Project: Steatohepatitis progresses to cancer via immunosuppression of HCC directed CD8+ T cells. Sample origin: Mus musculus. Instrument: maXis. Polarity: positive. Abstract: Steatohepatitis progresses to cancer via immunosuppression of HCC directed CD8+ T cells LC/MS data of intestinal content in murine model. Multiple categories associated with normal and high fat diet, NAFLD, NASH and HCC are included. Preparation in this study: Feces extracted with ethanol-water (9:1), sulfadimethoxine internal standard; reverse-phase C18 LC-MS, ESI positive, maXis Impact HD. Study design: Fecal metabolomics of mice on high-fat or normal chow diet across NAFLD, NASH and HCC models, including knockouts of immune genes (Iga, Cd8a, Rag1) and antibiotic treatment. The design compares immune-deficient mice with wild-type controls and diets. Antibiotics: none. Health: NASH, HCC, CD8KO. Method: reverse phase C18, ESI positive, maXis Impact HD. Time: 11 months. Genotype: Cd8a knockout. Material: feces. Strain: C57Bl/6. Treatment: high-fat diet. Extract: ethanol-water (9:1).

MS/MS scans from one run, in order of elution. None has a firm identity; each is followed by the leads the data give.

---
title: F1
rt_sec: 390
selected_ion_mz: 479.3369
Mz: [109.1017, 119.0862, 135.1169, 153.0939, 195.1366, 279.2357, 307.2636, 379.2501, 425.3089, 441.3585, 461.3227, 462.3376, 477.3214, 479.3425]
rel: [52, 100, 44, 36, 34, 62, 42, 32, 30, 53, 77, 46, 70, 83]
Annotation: Precursor loses 3 H2O to 425.3089. No formula scored well. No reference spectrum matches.

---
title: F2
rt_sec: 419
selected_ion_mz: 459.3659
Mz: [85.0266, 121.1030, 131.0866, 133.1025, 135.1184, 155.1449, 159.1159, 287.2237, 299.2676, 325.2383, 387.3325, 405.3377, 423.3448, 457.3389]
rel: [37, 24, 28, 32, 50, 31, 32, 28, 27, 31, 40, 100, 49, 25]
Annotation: Precursor loses 2 H2O to 423.3448, 3 H2O to 405.3377. Low-mass fragments fit 135.1184 C10H15+, 121.1030 C9H13+. No formula scored well. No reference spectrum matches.

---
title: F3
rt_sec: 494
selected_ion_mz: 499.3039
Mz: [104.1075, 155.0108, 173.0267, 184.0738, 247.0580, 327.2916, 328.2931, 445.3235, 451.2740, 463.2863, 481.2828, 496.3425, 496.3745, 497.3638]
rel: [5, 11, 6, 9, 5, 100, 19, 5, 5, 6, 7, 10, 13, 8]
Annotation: Ion C23H48O9P+, likely [M+H]+ of C23H47O9P; structure open. Likely class: Glycerophospholipids. Confidence 0.95.
Peak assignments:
- 155.0108 C3H8O5P+
- 327.2916 C20H39O3+ loss of C3H9O6P
- 463.2863 C23H44O7P+ loss of 2 H2O

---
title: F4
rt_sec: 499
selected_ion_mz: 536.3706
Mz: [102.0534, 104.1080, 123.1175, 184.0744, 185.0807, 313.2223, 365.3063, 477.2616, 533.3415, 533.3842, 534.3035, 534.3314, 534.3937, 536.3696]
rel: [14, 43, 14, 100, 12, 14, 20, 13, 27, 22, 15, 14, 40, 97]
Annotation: Probably LPC 19:1, C27H54NO7P, as [M+H]+.

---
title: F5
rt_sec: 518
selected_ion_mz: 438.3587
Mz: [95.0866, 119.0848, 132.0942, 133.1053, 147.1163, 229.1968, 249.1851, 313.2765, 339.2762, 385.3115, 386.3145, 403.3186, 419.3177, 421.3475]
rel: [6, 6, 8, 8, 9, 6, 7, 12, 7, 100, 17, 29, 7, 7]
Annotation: Ion C26H48NO4+, likely [M+NH4]+ of C26H44O4; structure open. Likely class: Steroids and steroid derivatives. Confidence 0.80.
Peak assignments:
- 95.0866 C7H11+
- 119.0848 C9H11+
- 147.1163 C11H15+
- 229.1968 C17H25+
- 249.1851 C16H25O2+ loss of C10H23NO2
- 313.2765 C19H37O3+ loss of C7H11NO
- 385.3115 C26H41O2+ loss of 2 H2O + NH3
Candidates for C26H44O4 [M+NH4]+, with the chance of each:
- COC(=O)CCC(C)C1CCC2C3C(CCC12C)C1(C)CCC(O)CC1CC3(C)O: 0.15
- Obeticholic acid, CCC1C(O)C2C3CCC(C(C)CCC(=O)O)C3(C)CCC2C2(C)CCC(O)CC12: 0.06
- CCC1(O)CC2CC(O)CCC2(C)C2CCC3(C)C(C(C)CCC(=O)O)CCC3C21: 0.06
- CCCC(CCC(=O)O)C1CCC2C3C(O)CC4CC(O)CCC4(C)C3CCC12C: 0.04
- CCC1CC(O)CC2CC(O)C3C4CCC(C(C)CCC(=O)O)C4(C)CCC3C12C: 0.03
- none of these: 0.66

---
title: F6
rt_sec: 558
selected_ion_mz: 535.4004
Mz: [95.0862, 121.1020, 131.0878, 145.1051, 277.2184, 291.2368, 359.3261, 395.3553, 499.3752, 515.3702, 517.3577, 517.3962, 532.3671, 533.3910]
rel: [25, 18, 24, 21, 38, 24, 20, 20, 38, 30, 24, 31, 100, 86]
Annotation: Tentative composition C32H55O6+. This ion alone may not settle the call.

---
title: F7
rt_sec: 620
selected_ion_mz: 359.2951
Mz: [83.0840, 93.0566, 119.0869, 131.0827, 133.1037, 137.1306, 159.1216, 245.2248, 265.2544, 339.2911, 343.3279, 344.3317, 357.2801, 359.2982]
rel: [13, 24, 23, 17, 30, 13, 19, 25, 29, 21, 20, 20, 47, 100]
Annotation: Precursor loses HF to 339.2911. No formula scored well. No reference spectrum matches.

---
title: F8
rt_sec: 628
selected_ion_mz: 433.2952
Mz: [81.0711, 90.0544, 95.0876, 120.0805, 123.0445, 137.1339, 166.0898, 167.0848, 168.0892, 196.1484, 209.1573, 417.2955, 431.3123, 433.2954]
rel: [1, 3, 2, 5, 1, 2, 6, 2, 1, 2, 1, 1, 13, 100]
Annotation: Low-mass fragments fit 95.0876 C7H11+, 90.0544 C3H8NO2+, 81.0711 C6H9+. No formula scored well. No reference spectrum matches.

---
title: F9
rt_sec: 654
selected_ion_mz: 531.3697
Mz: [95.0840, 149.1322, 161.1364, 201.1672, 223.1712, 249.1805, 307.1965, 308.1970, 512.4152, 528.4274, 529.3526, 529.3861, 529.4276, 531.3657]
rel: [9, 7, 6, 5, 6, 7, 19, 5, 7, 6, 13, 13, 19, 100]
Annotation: Tentative composition C30H52NaO6+. This scan alone may not settle the call.

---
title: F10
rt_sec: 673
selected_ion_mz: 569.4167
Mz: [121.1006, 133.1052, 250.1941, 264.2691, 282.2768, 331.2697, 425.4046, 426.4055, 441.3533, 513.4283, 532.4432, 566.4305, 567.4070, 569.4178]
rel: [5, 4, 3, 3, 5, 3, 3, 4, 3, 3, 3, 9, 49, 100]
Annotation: Tentative composition C34H58NaO5+. This ion alone may not settle the call.

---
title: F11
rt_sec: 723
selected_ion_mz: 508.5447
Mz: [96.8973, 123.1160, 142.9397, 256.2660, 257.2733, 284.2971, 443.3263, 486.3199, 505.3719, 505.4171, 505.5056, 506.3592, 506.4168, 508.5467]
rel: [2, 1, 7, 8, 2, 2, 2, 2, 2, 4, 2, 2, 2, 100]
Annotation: Tentative composition C34H70NO+. This scan alone may not settle the call.

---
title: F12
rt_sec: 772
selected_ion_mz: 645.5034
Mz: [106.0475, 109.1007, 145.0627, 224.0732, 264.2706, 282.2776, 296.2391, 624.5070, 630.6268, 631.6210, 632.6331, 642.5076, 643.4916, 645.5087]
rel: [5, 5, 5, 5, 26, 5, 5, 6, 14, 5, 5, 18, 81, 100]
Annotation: Tentative composition C38H68NaO6+. What was isolated is the M+2 isotope of that ion. Confidence 0.57.
